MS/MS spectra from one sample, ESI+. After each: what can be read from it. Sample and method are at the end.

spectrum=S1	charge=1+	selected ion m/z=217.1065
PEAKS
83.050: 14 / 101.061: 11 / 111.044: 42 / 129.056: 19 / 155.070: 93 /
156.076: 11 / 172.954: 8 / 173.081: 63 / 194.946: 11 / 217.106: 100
Candidate ion formulas, none certain: C10H17O5+ (62% of fragment height). The first would be C10H16O5 as [M+H]+. Assuming C10H17O5+: main product ions: 173.081 C8H13O4+, 155.070 C8H11O3+, 111.044 C6H7O2+, 83.050 C5H7O+. RT = 3.8 min

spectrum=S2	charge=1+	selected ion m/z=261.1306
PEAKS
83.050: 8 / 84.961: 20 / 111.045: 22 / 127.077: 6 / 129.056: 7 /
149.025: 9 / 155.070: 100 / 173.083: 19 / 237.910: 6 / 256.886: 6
Likely magnesium adduct ion: MgC12H19N3O2+. Confidence 0.65. RT = 3.8 min

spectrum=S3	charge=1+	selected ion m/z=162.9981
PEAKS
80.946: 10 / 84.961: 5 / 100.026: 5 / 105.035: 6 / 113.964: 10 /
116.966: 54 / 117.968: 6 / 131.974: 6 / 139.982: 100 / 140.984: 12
Reads as inorganic or metal-containing ion. Confidence 0.80. RT = 3.9 min

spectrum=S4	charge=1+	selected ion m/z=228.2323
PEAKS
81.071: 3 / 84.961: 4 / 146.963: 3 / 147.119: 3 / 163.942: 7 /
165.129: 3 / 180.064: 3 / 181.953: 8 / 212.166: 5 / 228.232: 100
Best ion formula, uncertain: C14H30NO+. This scan alone may not settle the call. RT = 3.8 min

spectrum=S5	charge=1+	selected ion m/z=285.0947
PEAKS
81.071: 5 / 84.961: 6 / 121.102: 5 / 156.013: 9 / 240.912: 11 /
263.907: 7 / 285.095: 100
Composition C11H18NaO7+; not identified further. Another ion of the same compound would help confirm this. RT = 3.8 min

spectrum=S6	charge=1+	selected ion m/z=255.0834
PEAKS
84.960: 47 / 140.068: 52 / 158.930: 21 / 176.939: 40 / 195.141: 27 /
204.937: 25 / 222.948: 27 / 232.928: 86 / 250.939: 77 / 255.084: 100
Not annotated. RT = 3.8 min

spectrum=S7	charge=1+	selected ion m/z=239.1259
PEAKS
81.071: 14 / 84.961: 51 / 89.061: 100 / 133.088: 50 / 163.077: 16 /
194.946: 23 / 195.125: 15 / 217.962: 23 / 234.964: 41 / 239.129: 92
Best ion formula, uncertain: C11H20NaO4+. Another ion of the same compound would help confirm this. RT = 3.9 min

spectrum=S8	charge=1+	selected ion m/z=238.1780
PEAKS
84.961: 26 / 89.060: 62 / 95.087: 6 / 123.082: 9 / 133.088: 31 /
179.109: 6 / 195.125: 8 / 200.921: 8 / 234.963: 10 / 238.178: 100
Small ions: 89.060 C4H9O2+. Often a marker: 89.060 (polyethylene glycol unit); isomers are possible. RT = 3.8 min

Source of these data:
Instrument: Q Exactive
Preparation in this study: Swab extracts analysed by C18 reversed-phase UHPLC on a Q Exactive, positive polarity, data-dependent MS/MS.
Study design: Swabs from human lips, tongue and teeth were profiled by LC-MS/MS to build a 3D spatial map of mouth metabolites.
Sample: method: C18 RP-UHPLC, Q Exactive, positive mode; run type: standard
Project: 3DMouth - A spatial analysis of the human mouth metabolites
